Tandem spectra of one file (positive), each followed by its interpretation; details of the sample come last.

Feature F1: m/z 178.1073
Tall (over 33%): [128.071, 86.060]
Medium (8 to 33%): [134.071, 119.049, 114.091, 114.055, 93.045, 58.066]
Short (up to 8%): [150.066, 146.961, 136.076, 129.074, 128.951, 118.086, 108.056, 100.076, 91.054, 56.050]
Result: Likely formula C7H15NO4 ([M+H]+, ion C7H16NO4+). Retention 0.6 min.
Annotated peaks: 128.071 = C6H10NO2+ (CH6O2 lost); 118.086 = C5H12NO2+ (C2H4O2 lost); 114.091 = C6H12NO+ (CH2O2 + H2O lost); 114.055 = C5H8NO2+ (C2H8O2 lost); 100.076 = C5H10NO+ (C2H6O3 lost); 86.060 = C4H8NO+ (C3H8O3 lost); 58.066 = C3H8N+ (C4H8O4 lost); 56.050 = C3H6N+ (C4H10O4 lost)
Structure candidates for C7H15NO4 [M+H]+, most likely first: 6-(aminomethyl)-2-methoxyoxane-3,4-diol, COC1OC(CN)CC(O)C1O (5%); 5-amino-3-methoxy-6-methyloxane-2,4-diol, COC1C(O)OC(C)C(N)C1O (4%); 4-amino-3-methoxy-6-methyloxane-2,5-diol, COC1C(O)OC(C)C(O)C1N (4%); something else (87%)

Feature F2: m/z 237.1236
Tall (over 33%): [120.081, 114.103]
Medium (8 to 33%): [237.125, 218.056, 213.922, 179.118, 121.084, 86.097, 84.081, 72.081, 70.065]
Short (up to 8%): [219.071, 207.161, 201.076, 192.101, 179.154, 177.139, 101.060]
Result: Tentative composition C12H17N2O3+. This ion alone may not settle the call. Retention 0.7 min.
Annotated peaks: 237.125 = precursor; 192.101 = C11H14NO2+ (CH3NO lost); 179.118 = C10H15N2O+ (C2H2O2 lost); 120.081 = C8H10N+ (C4H7NO3 lost); 101.060 = C5H9O2+ (C7H8N2O lost); 86.097 = C5H12N+ (C7H5NO3 lost); 84.081 = C5H10N+ (C7H7NO3 lost); 72.081 = C4H10N+ (C8H7NO3 lost); 70.065 = C4H8N+ (C8H9NO3 lost)

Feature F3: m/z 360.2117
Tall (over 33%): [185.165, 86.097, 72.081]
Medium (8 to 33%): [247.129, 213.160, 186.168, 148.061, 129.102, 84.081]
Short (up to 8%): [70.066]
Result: [M+H]+ of C16H29N3O6; a weak lead is Leu-Val-Glu, CC(C)CC(N)C(=O)NC(C(=O)NC(CCC(=O)O)C(=O)O)C(C)C or something close to it. Retention 0.7 min.
Annotated peaks: 247.129 = C10H19N2O5+ (C6H11NO lost); 213.160 = C11H21N2O2+ (C5H9NO4 lost); 185.165 = C10H21N2O+ (C6H9NO5 lost); 148.061 = C5H10NO4+; 129.102 = C6H13N2O+; 86.097 = C5H12N+; 84.081 = C5H10N+; 72.081 = C4H10N+; 70.066 = C4H8N+
Structure candidates for C16H29N3O6 [M+H]+, most likely first: Val-Ile-Glu, CCC(C)C(NC(=O)C(N)C(C)C)C(=O)NC(CCC(=O)O)C(=O)O (6%); Leu-Val-Glu, CC(C)CC(N)C(=O)NC(C(=O)NC(CCC(=O)O)C(=O)O)C(C)C (4%); Ile-Val-Glu, CCC(C)C(N)C(=O)NC(C(=O)NC(CCC(=O)O)C(=O)O)C(C)C (4%); something else (86%)

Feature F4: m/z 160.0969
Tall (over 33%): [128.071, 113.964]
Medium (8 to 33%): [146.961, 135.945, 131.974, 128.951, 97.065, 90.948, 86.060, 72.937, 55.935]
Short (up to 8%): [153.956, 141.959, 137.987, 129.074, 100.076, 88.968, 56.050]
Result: Likely formula C7H13NO3 ([M+H]+, ion C7H14NO3+). Some main peaks are unassigned, so the spectrum may be mixed. Retention 0.7 min.

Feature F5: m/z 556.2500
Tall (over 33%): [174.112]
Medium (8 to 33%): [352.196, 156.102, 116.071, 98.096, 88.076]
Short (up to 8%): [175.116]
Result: Low-mass fragments fit 116.071 C5H10NO2+, 98.096 C6H12N+, 88.076 C4H10NO+. Retention 0.7 min.

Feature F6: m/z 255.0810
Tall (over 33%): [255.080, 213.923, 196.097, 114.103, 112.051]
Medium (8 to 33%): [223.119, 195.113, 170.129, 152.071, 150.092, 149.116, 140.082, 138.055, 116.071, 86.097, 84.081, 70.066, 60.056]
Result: Low-mass fragments fit 116.071 C5H10NO2+, 86.097 C5H12N+, 84.081 C5H10N+, 70.066 C4H8N+. Retention 0.7 min.

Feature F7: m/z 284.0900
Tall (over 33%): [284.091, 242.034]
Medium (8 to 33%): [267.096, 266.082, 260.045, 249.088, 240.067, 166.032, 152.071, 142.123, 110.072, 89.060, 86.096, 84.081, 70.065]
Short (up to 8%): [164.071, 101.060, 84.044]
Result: Tentative composition C14H15NNaO4+. This ion alone may not settle the call. Retention 0.8 min.

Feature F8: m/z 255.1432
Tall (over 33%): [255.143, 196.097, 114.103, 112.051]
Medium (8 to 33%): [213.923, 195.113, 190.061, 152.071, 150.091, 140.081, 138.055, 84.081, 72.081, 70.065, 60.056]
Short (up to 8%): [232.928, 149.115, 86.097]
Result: Low-mass fragments fit 140.081 C6H10N3O+, 86.097 C5H12N+, 84.081 C5H10N+, 72.081 C4H10N+, 70.065 C4H8N+. Retention 0.8 min.

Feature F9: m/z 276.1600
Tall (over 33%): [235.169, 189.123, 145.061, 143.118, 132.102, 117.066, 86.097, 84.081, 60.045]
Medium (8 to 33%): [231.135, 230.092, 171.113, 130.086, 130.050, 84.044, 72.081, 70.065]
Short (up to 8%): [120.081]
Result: Low-mass fragments fit 130.050 C5H8NO3+, 120.081 C8H10N+, 86.097 C5H12N+, 84.081 C5H10N+, 84.044 C4H6NO+, 72.081 C4H10N+, 70.065 C4H8N+, 60.045 C2H6NO+. Retention 0.8 min.

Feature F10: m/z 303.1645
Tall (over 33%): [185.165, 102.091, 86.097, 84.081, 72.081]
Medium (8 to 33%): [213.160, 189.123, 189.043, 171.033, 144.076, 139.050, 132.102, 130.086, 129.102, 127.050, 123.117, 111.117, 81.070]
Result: Low-mass fragments fit 144.076 C5H10N3O2+, 139.050 C6H7N2O2+, 127.050 C5H7N2O2+, 123.117 C9H15+, 86.097 C5H12N+, 84.081 C5H10N+, 81.070 C6H9+, 72.081 C4H10N+. Retention 0.8 min.

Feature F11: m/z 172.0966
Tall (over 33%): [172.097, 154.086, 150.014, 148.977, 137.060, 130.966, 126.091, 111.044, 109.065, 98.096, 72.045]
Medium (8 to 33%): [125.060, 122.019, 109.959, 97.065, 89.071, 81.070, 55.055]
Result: Likely formula C8H13NO3 ([M+H]+, ion C8H14NO3+). Retention 0.8 min.
Annotated peaks: 172.097 = precursor; 154.086 = C8H12NO2+ (H2O lost); 137.060 = C8H9O2+ (H2O + NH3 lost); 126.091 = C7H12NO+ (CH2O2 lost); 125.060 = C7H9O2+ (CH5NO lost); 111.044 = C6H7O2+ (C2H7NO lost); 109.065 = C7H9O+ (CH5NO2 lost); 98.096 = C6H12N+ (C2H2O3 lost); 97.065 = C6H9O+ (C2H5NO2 lost); 81.070 = C6H9+ (C2H5NO3 lost); 72.045 = C3H6NO+ (C5H8O2 lost); 55.055 = C4H7+ (C4H7NO3 lost)

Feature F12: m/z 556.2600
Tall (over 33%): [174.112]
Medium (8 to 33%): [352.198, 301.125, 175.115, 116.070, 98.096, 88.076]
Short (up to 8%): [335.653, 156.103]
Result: Low-mass fragments fit 156.103 C8H14NO2+, 116.070 C5H10NO2+, 98.096 C6H12N+, 88.076 C4H10NO+. Retention 0.9 min.

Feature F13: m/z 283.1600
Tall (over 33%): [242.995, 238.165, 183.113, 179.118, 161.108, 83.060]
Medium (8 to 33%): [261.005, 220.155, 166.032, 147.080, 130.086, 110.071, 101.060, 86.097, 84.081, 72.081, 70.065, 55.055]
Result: Low-mass fragments fit 86.097 C5H12N+, 84.081 C5H10N+, 83.060 C4H7N2+, 72.081 C4H10N+, 70.065 C4H8N+, 55.055 C4H7+. Retention 0.9 min.

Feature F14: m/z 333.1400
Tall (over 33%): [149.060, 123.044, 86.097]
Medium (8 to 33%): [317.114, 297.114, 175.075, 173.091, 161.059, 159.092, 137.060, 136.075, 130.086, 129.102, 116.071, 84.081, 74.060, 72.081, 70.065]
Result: Low-mass fragments fit 116.071 C5H10NO2+, 86.097 C5H12N+, 84.081 C5H10N+, 74.060 C3H8NO+, 72.081 C4H10N+, 70.065 C4H8N+. Retention 1.0 min.

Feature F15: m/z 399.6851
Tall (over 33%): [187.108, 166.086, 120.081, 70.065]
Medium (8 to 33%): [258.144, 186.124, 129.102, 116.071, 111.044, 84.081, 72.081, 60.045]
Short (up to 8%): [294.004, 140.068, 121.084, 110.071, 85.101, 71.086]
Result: Low-mass fragments fit 120.081 C8H10N+, 116.071 C5H10NO2+, 85.101 C6H13+, 84.081 C5H10N+, 72.081 C4H10N+, 71.086 C5H11+, 70.065 C4H8N+, 60.045 C2H6NO+. Retention 1.1 min.

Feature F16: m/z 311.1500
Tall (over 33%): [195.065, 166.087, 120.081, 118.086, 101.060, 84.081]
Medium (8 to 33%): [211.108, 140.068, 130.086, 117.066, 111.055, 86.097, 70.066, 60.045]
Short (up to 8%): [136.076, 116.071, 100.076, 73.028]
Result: Low-mass fragments fit 136.076 C8H10NO+, 120.081 C8H10N+, 118.086 C5H12NO2+, 117.066 C4H9N2O2+, 116.071 C5H10NO2+, 111.055 C5H7N2O+, 86.097 C5H12N+, 84.081 C5H10N+, 73.028 C3H5O2+, 70.066 C4H8N+, 60.045 C2H6NO+. Retention 1.1 min.

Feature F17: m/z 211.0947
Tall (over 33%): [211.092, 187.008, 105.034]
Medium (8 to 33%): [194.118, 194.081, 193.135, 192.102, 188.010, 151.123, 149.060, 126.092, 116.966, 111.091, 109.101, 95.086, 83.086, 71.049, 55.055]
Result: Low-mass fragments fit 109.101 C8H13+, 95.086 C7H11+, 83.086 C6H11+, 71.049 C4H7O+, 55.055 C4H7+. Retention 1.2 min.

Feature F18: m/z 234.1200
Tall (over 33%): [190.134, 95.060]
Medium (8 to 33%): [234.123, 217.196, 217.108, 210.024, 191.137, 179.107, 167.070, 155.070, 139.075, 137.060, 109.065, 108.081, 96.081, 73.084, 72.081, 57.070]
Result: Low-mass fragments fit 108.081 C7H10N+, 96.081 C6H10N+, 95.060 C5H7N2+, 72.081 C4H10N+, 57.070 C4H9+. Retention 1.2 min.

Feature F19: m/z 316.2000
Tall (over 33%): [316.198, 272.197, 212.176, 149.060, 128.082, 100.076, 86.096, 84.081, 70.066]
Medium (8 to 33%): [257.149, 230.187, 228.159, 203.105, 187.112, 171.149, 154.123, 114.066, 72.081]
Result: Tentative composition C16H27N3NaO2+. This ion alone may not settle the call. Retention 1.3 min.
Annotated peaks: 316.198 = precursor; 257.149 = C13H20N3NaO+•; 228.159 = C13H21N2Na+•; 212.176 = C11H22N3O+ (C5H5NaO lost); 203.105 = C11H16NaO2+ (C5H11N3 lost); 187.112 = C13H15O+ (C3H12N3NaO lost); 171.149 = C9H19N2O+ (C7H8NNaO lost); 154.123 = C9H16NO+ (C7H11N2NaO lost); 149.060 = C9H9O2+ (C7H18N3Na lost); 128.082 = C5H10N3O+ (C11H17NaO lost); 114.066 = C4H8N3O+; 100.076 = C5H10NO+; 86.096 = C5H12N+; 84.081 = C5H10N+; 72.081 = C4H10N+; 70.066 = C4H8N+

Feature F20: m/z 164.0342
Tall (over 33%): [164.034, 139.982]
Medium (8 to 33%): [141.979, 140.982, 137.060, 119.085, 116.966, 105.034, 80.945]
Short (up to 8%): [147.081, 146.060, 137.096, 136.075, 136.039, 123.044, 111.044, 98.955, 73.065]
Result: Tentative composition C8H6NO3+. This spectrum alone may not be enough to confirm it. Some main peaks are unassigned, so the spectrum may be mixed. Retention 1.3 min.

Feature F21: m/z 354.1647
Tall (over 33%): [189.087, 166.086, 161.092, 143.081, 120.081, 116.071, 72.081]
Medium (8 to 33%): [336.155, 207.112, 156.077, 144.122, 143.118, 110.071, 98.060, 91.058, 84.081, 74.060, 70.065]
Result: [M+H]+ of C16H23N3O6; probably Ser-Thr-Phe, CC(O)C(NC(=O)C(N)CO)C(=O)NC(Cc1ccccc1)C(=O)O or a near isomer. Likely class: Polypeptides. Retention 1.3 min.
Annotated peaks: 336.155 = C16H22N3O5+ (H2O lost); 207.112 = C11H15N2O2+ (C5H9NO4 lost); 189.087 = C7H13N2O4+ (C9H11NO2 lost); 166.086 = C9H12NO2+ (C7H12N2O4 lost); 161.092 = C6H13N2O3+ (C10H11NO3 lost); 156.077 = C6H10N3O2+ (C10H14O4 lost); 143.118 = C7H15N2O+; 143.081 = C6H11N2O2+; 120.081 = C8H10N+; 116.071 = C5H10NO2+; 110.071 = C5H8N3+; 98.060 = C5H8NO+; 84.081 = C5H10N+; 74.060 = C3H8NO+; 72.081 = C4H10N+; 70.065 = C4H8N+
Structure candidates for C16H23N3O6 [M+H]+, most likely first: Ser-Thr-Phe, CC(O)C(NC(=O)C(N)CO)C(=O)NC(Cc1ccccc1)C(=O)O (71%); something else (29%)

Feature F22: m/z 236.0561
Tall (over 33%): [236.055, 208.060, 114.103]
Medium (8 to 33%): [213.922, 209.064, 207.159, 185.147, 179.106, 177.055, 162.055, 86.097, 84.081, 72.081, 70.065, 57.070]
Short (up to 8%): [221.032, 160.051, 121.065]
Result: Likely formula C11H9NO5 ([M+H]+, ion C11H10NO5+). Retention 1.4 min.

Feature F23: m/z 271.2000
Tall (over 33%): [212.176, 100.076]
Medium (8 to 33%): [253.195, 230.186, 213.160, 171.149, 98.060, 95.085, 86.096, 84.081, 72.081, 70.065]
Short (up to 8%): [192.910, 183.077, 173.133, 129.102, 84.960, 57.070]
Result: Low-mass fragments fit 95.085 C7H11+, 86.096 C5H12N+, 84.081 C5H10N+, 72.081 C4H10N+, 70.065 C4H8N+, 57.070 C4H9+. Candidate ion formulas, none certain: C14H27N2O3+ 0.20. Retention 1.4 min.

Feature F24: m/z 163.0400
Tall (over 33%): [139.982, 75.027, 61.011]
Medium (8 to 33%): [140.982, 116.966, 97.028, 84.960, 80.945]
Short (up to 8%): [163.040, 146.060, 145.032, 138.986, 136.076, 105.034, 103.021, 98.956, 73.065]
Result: Tentative composition C9H7O3+. This scan alone may not settle the call. Some main peaks are unassigned, so the spectrum may be mixed. Retention 1.4 min.

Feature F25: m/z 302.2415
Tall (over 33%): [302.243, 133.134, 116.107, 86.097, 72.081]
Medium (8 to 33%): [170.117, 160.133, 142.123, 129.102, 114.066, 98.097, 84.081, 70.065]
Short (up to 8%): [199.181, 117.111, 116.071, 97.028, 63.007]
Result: Likely formula C15H31N3O3 ([M+H]+, ion C15H32N3O3+). Likely class: Carboxylic acids and derivatives. Retention 1.4 min.
Annotated peaks: 302.243 = precursor; 199.181 = C11H23N2O+ (C4H9NO2 lost); 170.117 = C9H16NO2+ (C6H16N2O lost); 160.133 = C8H18NO2+ (C7H14N2O lost); 142.123 = C8H16NO+ (C7H16N2O2 lost); 133.134 = C6H17N2O+ (C9H15NO2 lost); 129.102 = C6H13N2O+ (C9H19NO2 lost); 116.107 = C6H14NO+ (C9H18N2O2 lost); 116.071 = C5H10NO2+ (C10H22N2O lost); 114.066 = C4H8N3O+ (C11H24O2 lost); 98.097 = C6H12N+; 97.028 = C5H5O2+; 86.097 = C5H12N+; 84.081 = C5H10N+; 72.081 = C4H10N+; 70.065 = C4H8N+; 63.007 = CH3O3+

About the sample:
Organism: Rattus norvegicus
Mass spectrometer: Q Exactive
Material: feces
Title: ONR RatStudy
